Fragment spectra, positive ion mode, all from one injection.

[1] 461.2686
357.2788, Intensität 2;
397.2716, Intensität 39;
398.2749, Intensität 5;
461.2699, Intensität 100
Likely formula C25H42O4S ([M+Na]+, ion C25H42NaO4S+). Another ion of the same compound would help confirm this. RT = 3.8 min.
Assigned peaks: 357.2788: C24H37O2+ | 397.2716: C24H38NaO3+ | 461.2699: C25H42NaO4S+ precursor

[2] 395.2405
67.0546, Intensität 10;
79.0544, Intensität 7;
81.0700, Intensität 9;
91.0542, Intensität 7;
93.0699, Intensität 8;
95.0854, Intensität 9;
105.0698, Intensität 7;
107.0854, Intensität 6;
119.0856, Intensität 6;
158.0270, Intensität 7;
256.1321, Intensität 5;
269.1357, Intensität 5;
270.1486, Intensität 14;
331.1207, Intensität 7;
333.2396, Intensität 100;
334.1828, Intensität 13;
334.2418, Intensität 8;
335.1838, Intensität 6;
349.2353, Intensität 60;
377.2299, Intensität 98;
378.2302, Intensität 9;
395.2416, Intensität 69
Best ion formula, uncertain: C20H36NaO6+. RT = 3.6 min.
Assigned peaks: 67.0546: C5H7+ | 79.0544: C6H7+ | 81.0700: C6H9+ | 91.0542: C7H7+ | 93.0699: C7H9+ | 95.0854: C7H11+ | 105.0698: C8H9+ | 107.0854: C8H11+ | 119.0856: C9H11+ | 269.1357: C12H22NaO5+ | 333.2396: C19H34NaO3+ | 349.2353: C19H34NaO4+ | 377.2299: C20H34NaO5+ | 395.2416: C20H36NaO6+ precursor

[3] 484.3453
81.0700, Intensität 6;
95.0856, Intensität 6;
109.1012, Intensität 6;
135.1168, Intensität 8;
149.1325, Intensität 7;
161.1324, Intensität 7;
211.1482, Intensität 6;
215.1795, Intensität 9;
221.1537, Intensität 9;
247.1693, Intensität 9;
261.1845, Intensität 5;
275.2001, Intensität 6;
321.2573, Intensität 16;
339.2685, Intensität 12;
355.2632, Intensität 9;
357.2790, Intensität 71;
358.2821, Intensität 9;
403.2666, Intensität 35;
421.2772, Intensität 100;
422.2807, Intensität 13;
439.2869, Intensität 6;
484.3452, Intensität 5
Likely formula C27H46O4S ([M+NH4]+, ion C27H50NO4S+). Class: Steroids and steroid derivatives. RT = 3.8 min.
Assigned peaks: 81.0700: C6H9+ | 95.0856: C7H11+ | 109.1012: C8H13+ | 135.1168: C10H15+ | 149.1325: C11H17+ | 161.1324: C12H17+ | 211.1482: C16H19+ | 215.1795: C16H23+ | 221.1537: C14H21O2+ | 247.1693: C16H23O2+ | 261.1845: C17H25O2+ | 275.2001: C18H27O2+ | 321.2573: C24H33+ | 339.2685: C24H35O+ | 355.2632: C24H35O2+ | 357.2790: C24H37O2+ | 403.2666: C25H39O2S+ | 421.2772: C25H41O3S+ | 439.2869: C25H43O4S+ | 484.3452: C27H50NO4S+ precursor

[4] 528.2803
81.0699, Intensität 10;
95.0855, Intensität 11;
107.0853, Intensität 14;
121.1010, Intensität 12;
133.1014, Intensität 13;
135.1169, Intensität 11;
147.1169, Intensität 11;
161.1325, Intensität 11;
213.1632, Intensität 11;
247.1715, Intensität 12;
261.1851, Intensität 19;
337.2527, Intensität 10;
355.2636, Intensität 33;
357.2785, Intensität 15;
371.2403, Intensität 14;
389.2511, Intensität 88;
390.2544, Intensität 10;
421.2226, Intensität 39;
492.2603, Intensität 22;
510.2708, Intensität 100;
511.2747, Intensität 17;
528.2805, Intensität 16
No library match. Candidate ion formulas, none certain: C27H46NO5S2+ (95% of fragment height). The first would be C27H45NO5S2 as [M+H]+. Under C27H46NO5S2+: assigned ions: 510.2708 C27H44NO4S2+, 492.2603 C27H42NO3S2+, 421.2226 C24H37O2S2+, 389.2511 C24H37O2S+, 371.2403 C24H35OS+, 357.2785 C24H37O2+, 355.2636 C24H35O2+, 337.2527 C24H33O+, 261.1851 C17H25O2+, 247.1715 C13H27O2S+, 213.1632 C16H21+, 161.1325 C12H17+, 147.1169 C11H15+, 135.1169 C10H15+, 133.1014 C10H13+, 121.1010 C9H13+, 107.0853 C8H11+, 95.0855 C7H11+, 81.0699 C6H9+. Mass differences fit H2O to 510.2708, 2 H2O to 492.2603. RT = 3.6 min

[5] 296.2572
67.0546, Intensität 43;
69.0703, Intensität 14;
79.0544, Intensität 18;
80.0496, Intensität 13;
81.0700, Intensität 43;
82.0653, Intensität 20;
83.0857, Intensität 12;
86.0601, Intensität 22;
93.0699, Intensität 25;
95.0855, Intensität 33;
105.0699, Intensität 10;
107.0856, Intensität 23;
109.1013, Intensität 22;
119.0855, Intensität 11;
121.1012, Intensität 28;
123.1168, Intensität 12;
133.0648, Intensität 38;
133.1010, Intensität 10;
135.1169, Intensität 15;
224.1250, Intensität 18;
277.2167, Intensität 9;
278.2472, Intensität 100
Likely formula C18H33NO2 ([M+H]+, ion C18H34NO2+). RT = 3.8 min.
Assigned peaks: 67.0546: C5H7+ | 69.0703: C5H9+ | 79.0544: C6H7+ | 80.0496: C5H6N+ | 81.0700: C6H9+ | 82.0653: C5H8N+ | 83.0857: C6H11+ | 86.0601: C4H8NO+ | 93.0699: C7H9+ | 95.0855: C7H11+ | 105.0699: C8H9+ | 107.0856: C8H11+ | 109.1013: C8H13+ | 119.0855: C9H11+ | 121.1012: C9H13+ | 123.1168: C9H15+ | 133.0648: C9H9O+ | 133.1010: C10H13+ | 135.1169: C10H15+ | 278.2472: C18H32NO+

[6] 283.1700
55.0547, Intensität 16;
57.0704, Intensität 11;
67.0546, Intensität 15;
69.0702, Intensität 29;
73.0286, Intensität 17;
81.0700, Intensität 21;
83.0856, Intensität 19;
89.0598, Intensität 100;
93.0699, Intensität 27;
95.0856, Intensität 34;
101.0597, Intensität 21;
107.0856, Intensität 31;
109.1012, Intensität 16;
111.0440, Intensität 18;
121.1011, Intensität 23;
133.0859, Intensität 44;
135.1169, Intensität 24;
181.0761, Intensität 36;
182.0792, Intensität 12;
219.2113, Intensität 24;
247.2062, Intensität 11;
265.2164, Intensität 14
Best ion formula, uncertain: C19H23O2+. A better scan would help confirm this. RT = 3.8 min.
Assigned peaks: 55.0547: C4H7+ | 57.0704: C4H9+ | 67.0546: C5H7+ | 69.0702: C5H9+ | 73.0286: C3H5O2+ | 81.0700: C6H9+ | 83.0856: C6H11+ | 93.0699: C7H9+ | 95.0856: C7H11+ | 101.0597: C5H9O2+ | 107.0856: C8H11+ | 109.1012: C8H13+ | 111.0440: C6H7O2+ | 121.1011: C9H13+ | 135.1169: C10H15+

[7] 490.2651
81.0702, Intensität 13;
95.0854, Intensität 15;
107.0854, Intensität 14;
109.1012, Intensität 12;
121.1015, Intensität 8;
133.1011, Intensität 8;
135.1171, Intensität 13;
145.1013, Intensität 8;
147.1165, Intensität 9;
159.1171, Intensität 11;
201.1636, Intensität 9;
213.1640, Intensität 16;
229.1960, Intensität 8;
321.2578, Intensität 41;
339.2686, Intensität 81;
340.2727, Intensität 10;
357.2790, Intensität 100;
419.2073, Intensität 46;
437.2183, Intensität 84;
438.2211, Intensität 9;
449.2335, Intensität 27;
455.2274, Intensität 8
Best ion formula, uncertain: C23H40NO10+. A better scan would help confirm this. Some main peaks are unassigned, so the spectrum may be mixed. RT = 3.6 min

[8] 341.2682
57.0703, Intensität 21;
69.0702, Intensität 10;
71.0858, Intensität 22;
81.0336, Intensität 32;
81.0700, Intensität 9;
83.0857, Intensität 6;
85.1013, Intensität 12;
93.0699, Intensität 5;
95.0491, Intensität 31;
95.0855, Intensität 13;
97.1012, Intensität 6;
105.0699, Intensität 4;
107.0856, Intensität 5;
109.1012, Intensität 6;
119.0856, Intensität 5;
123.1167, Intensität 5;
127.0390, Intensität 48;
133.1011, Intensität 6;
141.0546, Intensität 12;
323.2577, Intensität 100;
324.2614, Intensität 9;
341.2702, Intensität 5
Likely formula C20H36O4 ([M+H]+, ion C20H37O4+). RT = 3.7 min.
Assigned peaks: 57.0703: C4H9+ | 69.0702: C5H9+ | 71.0858: C5H11+ | 81.0336: C5H5O+ | 81.0700: C6H9+ | 83.0857: C6H11+ | 85.1013: C6H13+ | 93.0699: C7H9+ | 95.0491: C6H7O+ | 95.0855: C7H11+ | 97.1012: C7H13+ | 105.0699: C8H9+ | 107.0856: C8H11+ | 109.1012: C8H13+ | 119.0856: C9H11+ | 123.1167: C9H15+ | 127.0390: C6H7O3+ | 133.1011: C10H13+ | 141.0546: C7H9O3+ | 323.2577: C20H35O3+ | 341.2702: C20H37O4+ precursor

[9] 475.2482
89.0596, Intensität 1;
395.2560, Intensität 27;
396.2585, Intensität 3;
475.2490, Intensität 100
Best ion formula, uncertain: C25H40NaO5S+. Another ion of the same compound would help confirm this. RT = 3.7 min.
Assigned peaks: 395.2560: C24H36NaO3+ | 475.2490: C25H40NaO5S+ precursor

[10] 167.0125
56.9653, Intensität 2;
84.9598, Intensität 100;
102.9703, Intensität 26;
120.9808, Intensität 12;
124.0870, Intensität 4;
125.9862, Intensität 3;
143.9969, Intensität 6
Probably not a sample metabolite as such: calcium adduct ion, CaC5H7N2O2+. RT = 3.6 min

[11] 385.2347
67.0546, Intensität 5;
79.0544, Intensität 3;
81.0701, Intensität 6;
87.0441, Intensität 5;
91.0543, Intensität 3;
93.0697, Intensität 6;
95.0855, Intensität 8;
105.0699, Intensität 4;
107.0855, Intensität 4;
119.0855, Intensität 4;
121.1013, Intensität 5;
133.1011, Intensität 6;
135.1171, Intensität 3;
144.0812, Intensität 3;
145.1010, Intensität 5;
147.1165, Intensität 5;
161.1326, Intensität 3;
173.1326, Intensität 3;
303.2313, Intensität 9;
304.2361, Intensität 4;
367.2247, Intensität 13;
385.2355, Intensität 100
Best ion formula, uncertain: C22H34NaO4+. RT = 3.7 min.
Assigned peaks: 67.0546: C5H7+ | 79.0544: C6H7+ | 81.0701: C6H9+ | 87.0441: C4H7O2+ | 91.0543: C7H7+ | 93.0697: C7H9+ | 95.0855: C7H11+ | 105.0699: C8H9+ | 107.0855: C8H11+ | 119.0855: C9H11+ | 121.1013: C9H13+ | 133.1011: C10H13+ | 135.1171: C10H15+ | 145.1010: C11H13+ | 147.1165: C11H15+ | 161.1326: C12H17+ | 173.1326: C13H17+ | 303.2313: C20H31O2+ | 367.2247: C22H32NaO3+ | 385.2355: C22H34NaO4+ precursor

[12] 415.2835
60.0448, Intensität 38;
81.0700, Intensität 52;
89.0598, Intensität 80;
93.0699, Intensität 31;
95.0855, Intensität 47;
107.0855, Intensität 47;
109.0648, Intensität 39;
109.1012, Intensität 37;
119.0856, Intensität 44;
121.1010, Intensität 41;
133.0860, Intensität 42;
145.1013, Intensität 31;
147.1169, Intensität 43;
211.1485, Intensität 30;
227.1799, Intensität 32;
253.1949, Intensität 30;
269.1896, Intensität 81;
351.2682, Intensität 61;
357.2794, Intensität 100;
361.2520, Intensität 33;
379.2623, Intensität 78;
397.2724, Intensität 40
Likely formula C26H38O4 ([M+H]+, ion C26H39O4+). RT = 3.6 min.
Assigned peaks: 81.0700: C6H9+ | 93.0699: C7H9+ | 95.0855: C7H11+ | 107.0855: C8H11+ | 109.0648: C7H9O+ | 109.1012: C8H13+ | 119.0856: C9H11+ | 121.1010: C9H13+ | 145.1013: C11H13+ | 147.1169: C11H15+ | 211.1485: C16H19+ | 227.1799: C17H23+ | 253.1949: C19H25+ | 269.1896: C19H25O+ | 351.2682: C25H35O+ | 357.2794: C24H37O2+ | 361.2520: C26H33O+ | 379.2623: C26H35O2+ | 397.2724: C26H37O3+

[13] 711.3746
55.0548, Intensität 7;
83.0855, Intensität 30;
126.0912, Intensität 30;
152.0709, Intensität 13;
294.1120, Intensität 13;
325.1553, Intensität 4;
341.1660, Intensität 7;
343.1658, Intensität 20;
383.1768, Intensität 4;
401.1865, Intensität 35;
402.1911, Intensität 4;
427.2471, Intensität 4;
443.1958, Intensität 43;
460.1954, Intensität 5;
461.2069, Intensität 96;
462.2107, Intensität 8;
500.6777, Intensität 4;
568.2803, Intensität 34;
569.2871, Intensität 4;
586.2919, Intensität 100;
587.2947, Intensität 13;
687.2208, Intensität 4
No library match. No formula scored well. Fragments with one fitting formula: 152.0709 C8H10NO2+, 126.0912 C7H12NO+, 83.0855 C6H11+, 55.0548 C4H7+. RT = 3.7 min

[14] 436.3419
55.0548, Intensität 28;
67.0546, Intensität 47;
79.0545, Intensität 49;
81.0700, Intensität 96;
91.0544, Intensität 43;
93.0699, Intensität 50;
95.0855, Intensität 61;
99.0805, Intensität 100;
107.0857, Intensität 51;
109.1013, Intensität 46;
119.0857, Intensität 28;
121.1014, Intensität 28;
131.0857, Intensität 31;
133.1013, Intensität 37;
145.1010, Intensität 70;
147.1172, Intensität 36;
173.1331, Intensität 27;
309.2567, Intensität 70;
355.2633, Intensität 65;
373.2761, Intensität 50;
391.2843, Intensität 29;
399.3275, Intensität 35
Likely formula C26H42O4 ([M+NH4]+, ion C26H46NO4+). RT = 3.8 min.
Assigned peaks: 55.0548: C4H7+ | 67.0546: C5H7+ | 79.0545: C6H7+ | 81.0700: C6H9+ | 91.0544: C7H7+ | 93.0699: C7H9+ | 95.0855: C7H11+ | 99.0805: C6H11O+ | 107.0857: C8H11+ | 109.1013: C8H13+ | 119.0857: C9H11+ | 121.1014: C9H13+ | 131.0857: C10H11+ | 133.1013: C10H13+ | 145.1010: C11H13+ | 147.1172: C11H15+ | 173.1331: C13H17+ | 309.2567: C23H33+ | 355.2633: C24H35O2+ | 391.2843: C24H39O4+

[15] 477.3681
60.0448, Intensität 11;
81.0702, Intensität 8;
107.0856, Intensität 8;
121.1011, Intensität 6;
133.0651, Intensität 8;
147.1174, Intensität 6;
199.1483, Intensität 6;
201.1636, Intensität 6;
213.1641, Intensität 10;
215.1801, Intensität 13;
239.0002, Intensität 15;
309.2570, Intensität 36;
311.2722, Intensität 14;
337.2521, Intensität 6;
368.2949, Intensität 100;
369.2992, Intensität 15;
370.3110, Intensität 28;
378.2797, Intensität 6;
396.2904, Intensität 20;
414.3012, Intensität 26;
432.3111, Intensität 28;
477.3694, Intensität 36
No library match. Candidate ion formulas, none certain: C28H49N2O4+ (84% of fragment height). The first would be C28H48N2O4 as [M+H]+. Under C28H49N2O4+: peaks explained: 432.3111 C26H42NO4+, 414.3012 C26H40NO3+, 396.2904 C26H38NO2+, 378.2797 C26H36NO+, 370.3110 C25H40NO+, 368.2949 C25H38NO+, 311.2722 C23H35+, 215.1801 C16H23+, 213.1641 C16H21+, 201.1636 C15H21+, 199.1483 C15H19+, 147.1174 C11H15+, 133.0651 C9H9O+, 121.1011 C9H13+, 107.0856 C8H11+, 81.0702 C6H9+, 60.0448 C2H6NO+. Mass differences fit C2H7N to 432.3111. RT = 3.7 min

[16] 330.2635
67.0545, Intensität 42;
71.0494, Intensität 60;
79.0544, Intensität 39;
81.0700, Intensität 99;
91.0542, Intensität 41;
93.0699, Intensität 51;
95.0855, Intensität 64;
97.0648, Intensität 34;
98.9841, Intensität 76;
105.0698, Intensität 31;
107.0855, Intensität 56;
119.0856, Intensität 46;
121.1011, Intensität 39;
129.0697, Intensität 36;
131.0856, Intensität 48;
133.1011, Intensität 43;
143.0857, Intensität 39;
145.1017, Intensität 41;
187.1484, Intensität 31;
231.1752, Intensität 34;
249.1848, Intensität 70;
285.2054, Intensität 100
Best ion formula, uncertain: C18H36NO4+. RT = 3.7 min.
Assigned peaks: 67.0545: C5H7+ | 71.0494: C4H7O+ | 79.0544: C6H7+ | 81.0700: C6H9+ | 91.0542: C7H7+ | 93.0699: C7H9+ | 95.0855: C7H11+ | 97.0648: C6H9O+ | 105.0698: C8H9+ | 107.0855: C8H11+ | 119.0856: C9H11+ | 121.1011: C9H13+ | 129.0697: C10H9+ | 131.0856: C10H11+ | 133.1011: C10H13+ | 143.0857: C11H11+ | 145.1017: C11H13+ | 231.1752: C16H23O+ | 249.1848: C16H25O2+ | 285.2054: C16H29O4+

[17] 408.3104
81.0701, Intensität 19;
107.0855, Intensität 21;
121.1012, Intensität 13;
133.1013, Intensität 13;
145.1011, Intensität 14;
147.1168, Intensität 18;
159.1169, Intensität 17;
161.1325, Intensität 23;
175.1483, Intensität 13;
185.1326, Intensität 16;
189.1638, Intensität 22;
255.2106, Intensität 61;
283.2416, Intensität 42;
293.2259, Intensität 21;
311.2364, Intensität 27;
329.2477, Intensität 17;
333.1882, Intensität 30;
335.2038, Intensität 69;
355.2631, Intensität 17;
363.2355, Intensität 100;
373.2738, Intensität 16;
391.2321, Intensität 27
The ion is C24H42NO4+. RT = 3.6 min.
Assigned peaks: 81.0701: C6H9+ | 107.0855: C8H11+ | 121.1012: C9H13+ | 133.1013: C10H13+ | 145.1011: C11H13+ | 147.1168: C11H15+ | 159.1169: C12H15+ | 161.1325: C12H17+ | 175.1483: C13H19+ | 185.1326: C14H17+ | 189.1638: C14H21+ | 283.2416: C21H31+ | 293.2259: C22H29+ | 311.2364: C22H31O+ | 329.2477: C22H33O2+ | 355.2631: C24H35O2+ | 373.2738: C24H37O3+
Possible structures for C24H38O4 [M+NH4]+ (probability): Apocholic acid, CC(CCC(=O)O)C1CCC2=C3CCC4CC(O)CCC4(C)C3CC(O)C21C 0.10 | CC(CCC(=O)O)C1CCC2C3CC(=O)C4CC(O)CCC4(C)C3CCC12C 0.04 | something else 0.86

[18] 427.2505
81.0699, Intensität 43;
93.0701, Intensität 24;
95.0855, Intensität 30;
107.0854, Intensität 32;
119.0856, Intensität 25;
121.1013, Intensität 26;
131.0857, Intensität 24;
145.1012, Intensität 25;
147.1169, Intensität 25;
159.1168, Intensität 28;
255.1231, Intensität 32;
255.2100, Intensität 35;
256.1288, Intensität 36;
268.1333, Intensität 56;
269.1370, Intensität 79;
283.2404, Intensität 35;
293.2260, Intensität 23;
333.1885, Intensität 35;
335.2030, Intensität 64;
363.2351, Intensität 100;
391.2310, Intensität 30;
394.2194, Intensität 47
Likely formula C23H38O5S ([M+H]+, ion C23H39O5S+). RT = 3.6 min.
Assigned peaks: 81.0699: C6H9+ | 93.0701: C7H9+ | 95.0855: C7H11+ | 107.0854: C8H11+ | 119.0856: C9H11+ | 121.1013: C9H13+ | 131.0857: C10H11+ | 145.1012: C11H13+ | 147.1169: C11H15+ | 159.1168: C12H15+ | 255.1231: C13H19O5+ | 255.2100: C19H27+ | 269.1370: C14H21O5+ | 293.2260: C22H29+ | 333.1885: C20H29O2S+ | 335.2030: C20H31O2S+ | 363.2351: C22H35O2S+ | 391.2310: C23H35O3S+

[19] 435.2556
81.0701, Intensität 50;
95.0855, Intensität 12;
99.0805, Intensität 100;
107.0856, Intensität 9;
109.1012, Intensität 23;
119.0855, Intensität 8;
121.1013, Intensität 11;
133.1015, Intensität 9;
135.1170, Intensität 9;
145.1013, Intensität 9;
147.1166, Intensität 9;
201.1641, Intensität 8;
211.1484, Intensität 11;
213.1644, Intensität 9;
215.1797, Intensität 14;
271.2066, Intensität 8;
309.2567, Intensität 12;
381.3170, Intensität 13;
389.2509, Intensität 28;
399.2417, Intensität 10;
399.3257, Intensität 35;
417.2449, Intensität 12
Best ion formula, uncertain: C25H39O4S+. RT = 3.7 min.
Assigned peaks: 81.0701: C6H9+ | 95.0855: C7H11+ | 99.0805: C6H11O+ | 107.0856: C8H11+ | 109.1012: C8H13+ | 119.0855: C9H11+ | 121.1013: C9H13+ | 133.1015: C10H13+ | 135.1170: C10H15+ | 145.1013: C11H13+ | 147.1166: C11H15+ | 201.1641: C15H21+ | 211.1484: C16H19+ | 213.1644: C16H21+ | 215.1797: C16H23+ | 271.2066: C19H27O+ | 309.2567: C23H33+ | 389.2509: C24H37O2S+ | 417.2449: C25H37O3S+

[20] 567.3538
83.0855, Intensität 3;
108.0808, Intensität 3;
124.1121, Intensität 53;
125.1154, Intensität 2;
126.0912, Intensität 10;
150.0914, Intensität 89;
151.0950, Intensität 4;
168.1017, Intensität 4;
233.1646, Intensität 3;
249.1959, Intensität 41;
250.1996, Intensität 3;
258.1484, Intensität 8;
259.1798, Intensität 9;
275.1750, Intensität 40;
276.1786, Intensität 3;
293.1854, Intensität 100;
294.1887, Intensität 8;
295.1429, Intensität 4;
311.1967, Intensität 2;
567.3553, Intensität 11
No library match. Candidate ion formulas, none certain: C32H47N4O5+ (98% of fragment height). Fragments with one fitting formula: 150.0914 C9H12NO+, 126.0912 C7H12NO+, 124.1121 C8H14N+. RT = 3.6 min

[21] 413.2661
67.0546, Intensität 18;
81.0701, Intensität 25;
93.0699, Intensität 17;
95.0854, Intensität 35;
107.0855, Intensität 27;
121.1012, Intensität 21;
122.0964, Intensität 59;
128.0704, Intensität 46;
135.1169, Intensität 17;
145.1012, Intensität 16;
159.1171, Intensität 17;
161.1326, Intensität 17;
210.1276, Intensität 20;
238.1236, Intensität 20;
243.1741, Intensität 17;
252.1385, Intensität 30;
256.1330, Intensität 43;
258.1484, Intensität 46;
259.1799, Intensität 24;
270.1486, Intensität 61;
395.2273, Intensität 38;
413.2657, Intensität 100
Best ion formula, uncertain: C24H38NaO4+. A better scan would help confirm this. RT = 3.6 min

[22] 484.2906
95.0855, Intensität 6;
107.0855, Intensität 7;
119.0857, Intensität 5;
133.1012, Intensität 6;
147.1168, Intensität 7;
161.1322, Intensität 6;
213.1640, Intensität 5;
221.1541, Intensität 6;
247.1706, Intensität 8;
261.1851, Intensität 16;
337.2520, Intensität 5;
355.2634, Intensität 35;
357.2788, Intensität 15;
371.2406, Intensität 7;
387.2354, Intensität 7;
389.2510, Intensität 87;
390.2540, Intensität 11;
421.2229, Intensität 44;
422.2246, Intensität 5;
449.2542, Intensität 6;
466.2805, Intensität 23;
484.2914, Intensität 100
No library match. No formula scored well. Mass differences fit H2O to 466.2805. Fragments with one fitting formula: 161.1322 C12H17+, 147.1168 C11H15+, 133.1012 C10H13+, 119.0857 C9H11+, 107.0855 C8H11+, 95.0855 C7H11+. RT = 3.7 min

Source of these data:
Source given for the study: environmental samples
MS platform: Q Exactive
Preparation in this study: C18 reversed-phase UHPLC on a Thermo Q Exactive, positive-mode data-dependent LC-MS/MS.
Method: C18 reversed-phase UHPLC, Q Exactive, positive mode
Data set: EMP 500 Metabolomics
Accession: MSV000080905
